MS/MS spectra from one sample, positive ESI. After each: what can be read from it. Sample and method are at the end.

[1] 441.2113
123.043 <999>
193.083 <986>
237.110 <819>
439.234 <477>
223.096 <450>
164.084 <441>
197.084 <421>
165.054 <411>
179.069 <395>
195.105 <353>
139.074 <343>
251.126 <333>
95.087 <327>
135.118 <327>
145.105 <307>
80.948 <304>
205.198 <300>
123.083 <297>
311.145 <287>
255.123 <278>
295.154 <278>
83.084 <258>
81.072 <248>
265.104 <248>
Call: Mass differences fit C6H10O4 to 295.154. Low-mass fragments fit 135.118 C10H15+, 95.087 C7H11+. Eluted at 453 s.

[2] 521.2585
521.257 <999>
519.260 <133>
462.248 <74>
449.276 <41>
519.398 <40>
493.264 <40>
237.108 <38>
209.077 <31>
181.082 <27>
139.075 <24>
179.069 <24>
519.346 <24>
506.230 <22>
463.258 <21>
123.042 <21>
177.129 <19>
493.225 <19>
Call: Mass differences fit CO to 493.264, C2H4 to 493.225. Eluted at 481 s.

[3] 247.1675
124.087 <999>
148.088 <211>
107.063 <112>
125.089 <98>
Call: Fragments: 148.088 C8H10N3+, 124.087 C6H10N3+. Tentative composition C12H19N6+. Eluted at 507 s.

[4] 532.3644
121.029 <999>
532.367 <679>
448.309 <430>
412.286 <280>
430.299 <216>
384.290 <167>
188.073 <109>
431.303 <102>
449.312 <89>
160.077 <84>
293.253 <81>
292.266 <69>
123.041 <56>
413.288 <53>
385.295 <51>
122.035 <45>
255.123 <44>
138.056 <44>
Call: Assigned ions: 448.309 C26H42NO5+, 430.299 C26H40NO4+, 412.286 C26H38NO3+, 384.290 C25H38NO2+, 160.077 C10H10NO+, 121.029 C7H5O2+. Tentative composition C31H50NO6+. Eluted at 512 s.

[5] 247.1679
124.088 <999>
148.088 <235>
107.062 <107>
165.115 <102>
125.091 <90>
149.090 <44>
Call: Assigned ions: 165.115 C8H13N4+, 148.088 C8H10N3+, 124.088 C6H10N3+. Tentative composition C12H19N6+. Eluted at 537 s.

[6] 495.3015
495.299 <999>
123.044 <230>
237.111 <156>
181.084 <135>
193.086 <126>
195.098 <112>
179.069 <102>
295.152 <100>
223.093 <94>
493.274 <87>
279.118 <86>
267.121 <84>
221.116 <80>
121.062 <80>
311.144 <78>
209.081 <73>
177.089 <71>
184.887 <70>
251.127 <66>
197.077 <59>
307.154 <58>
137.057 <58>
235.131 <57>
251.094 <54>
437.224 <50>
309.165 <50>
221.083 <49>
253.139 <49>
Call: Tentative composition C29H45NaO3P+. This ion alone may not settle the call. Eluted at 547 s.

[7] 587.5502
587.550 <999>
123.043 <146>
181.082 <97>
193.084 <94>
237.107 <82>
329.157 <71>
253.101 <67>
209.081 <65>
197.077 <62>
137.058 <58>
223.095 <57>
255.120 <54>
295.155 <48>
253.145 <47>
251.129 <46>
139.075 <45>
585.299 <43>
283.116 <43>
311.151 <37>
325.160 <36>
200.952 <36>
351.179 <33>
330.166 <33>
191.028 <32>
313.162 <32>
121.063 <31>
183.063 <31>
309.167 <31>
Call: Tentative composition C36H72N2NaO2+. This ion alone may not settle the call. Eluted at 555 s.

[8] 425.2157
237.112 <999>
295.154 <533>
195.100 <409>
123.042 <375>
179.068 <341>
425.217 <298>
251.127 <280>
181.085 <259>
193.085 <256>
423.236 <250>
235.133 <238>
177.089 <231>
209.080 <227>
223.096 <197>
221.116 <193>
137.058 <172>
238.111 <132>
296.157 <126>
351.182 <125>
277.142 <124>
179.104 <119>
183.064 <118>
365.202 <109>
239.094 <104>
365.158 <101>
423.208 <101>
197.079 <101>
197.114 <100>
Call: Fragments: 295.154 C16H23O5+, 235.133 C14H19O3+, 195.100 C9H16NaO3+, 193.085 C11H13O3+, 181.085 C10H13O3+, 179.068 C8H12NaO3+. Ion C20H34NaO8+, likely [M+Na]+ of C20H34O8; structure open. Eluted at 568 s.

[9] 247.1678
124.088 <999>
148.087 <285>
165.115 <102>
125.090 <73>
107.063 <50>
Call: Fragments: 165.115 C8H13N4+, 148.087 C8H10N3+, 124.088 C6H10N3+. Tentative composition C12H19N6+. Eluted at 570 s.

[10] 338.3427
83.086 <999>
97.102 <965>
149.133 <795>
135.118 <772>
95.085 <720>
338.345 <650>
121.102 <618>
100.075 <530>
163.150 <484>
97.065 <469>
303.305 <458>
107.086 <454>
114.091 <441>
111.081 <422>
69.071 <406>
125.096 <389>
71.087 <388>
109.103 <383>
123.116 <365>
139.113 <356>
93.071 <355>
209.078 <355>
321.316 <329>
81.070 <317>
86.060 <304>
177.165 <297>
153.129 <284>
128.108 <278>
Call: Assigned ions: 149.133 C11H17+, 97.102 C7H13+, 83.086 C6H11+. Ion C22H44NO+, likely [M+H]+ of C22H43NO; structure open. Eluted at 577 s.

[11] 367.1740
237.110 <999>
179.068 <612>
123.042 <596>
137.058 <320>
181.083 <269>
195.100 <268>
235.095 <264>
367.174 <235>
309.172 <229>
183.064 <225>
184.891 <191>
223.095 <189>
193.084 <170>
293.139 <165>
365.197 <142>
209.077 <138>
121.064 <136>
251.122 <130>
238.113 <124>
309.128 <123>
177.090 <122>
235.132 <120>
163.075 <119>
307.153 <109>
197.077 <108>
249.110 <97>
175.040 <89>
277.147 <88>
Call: Fragment formulas: 195.100 C9H16NaO3+, 181.083 C8H14NaO3+, 179.068 C8H12NaO3+. Ion C17H28NaO7+, likely [M+Na]+ of C17H28O7; structure open. Eluted at 578 s.

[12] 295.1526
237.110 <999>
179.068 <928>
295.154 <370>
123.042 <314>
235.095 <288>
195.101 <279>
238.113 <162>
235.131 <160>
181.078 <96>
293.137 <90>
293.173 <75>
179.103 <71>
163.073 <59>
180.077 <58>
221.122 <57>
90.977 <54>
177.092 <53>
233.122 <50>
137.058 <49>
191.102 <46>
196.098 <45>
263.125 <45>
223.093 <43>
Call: Assigned ions: 235.131 C12H20NaO3+, 235.095 C11H16NaO4+, 179.068 C8H12NaO3+. Tentative composition C14H24NaO5+. Eluted at 581 s.
Structure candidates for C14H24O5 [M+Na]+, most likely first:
- 1,2-bis[(4S)-2,2-dimethyl-1,3-dioxolan-4-yl]but-3-en-2-ol, C=CC(O)(CC1COC(C)(C)O1)C1COC(C)(C)O1, p=0.16
- none of these, p=0.84

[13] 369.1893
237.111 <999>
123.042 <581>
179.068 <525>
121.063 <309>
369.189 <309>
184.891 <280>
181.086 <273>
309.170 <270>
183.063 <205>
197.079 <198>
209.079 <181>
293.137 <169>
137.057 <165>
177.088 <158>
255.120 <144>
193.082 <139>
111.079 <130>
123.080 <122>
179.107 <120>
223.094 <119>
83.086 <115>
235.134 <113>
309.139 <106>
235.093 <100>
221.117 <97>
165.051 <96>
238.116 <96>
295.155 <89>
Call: Tentative composition C17H30NaO7+. This ion alone may not settle the call. Eluted at 584 s.

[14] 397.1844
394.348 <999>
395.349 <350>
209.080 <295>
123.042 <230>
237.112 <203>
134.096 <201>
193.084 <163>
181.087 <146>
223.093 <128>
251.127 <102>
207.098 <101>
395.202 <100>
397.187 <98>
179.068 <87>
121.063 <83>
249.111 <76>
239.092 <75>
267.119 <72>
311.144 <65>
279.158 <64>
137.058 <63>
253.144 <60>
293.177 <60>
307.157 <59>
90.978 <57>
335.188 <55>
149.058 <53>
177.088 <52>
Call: Mass differences fit C6H10O4 to 251.127. Low-mass fragments fit 134.096 C9H12N+. Eluted at 585 s.

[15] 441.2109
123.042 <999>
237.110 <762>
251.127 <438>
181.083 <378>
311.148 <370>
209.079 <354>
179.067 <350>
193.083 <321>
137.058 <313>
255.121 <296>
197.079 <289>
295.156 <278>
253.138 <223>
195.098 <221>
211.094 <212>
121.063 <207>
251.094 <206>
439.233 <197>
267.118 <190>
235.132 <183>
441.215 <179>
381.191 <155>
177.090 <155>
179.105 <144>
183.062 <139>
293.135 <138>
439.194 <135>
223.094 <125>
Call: Ion C20H34NaO9+, likely [M+Na]+ of C20H34O9; structure open. A better scan would help confirm this. Eluted at 590 s.

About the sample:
Sample origin: Rhinoceros unicornis
Instrument: maXis
Study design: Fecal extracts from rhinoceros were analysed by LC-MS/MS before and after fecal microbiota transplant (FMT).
Extract: methanol
Method: maXis C18 UHPLC positive
Material: feces
Title: SD Zoo - Rhino FMT - Maxis
Repository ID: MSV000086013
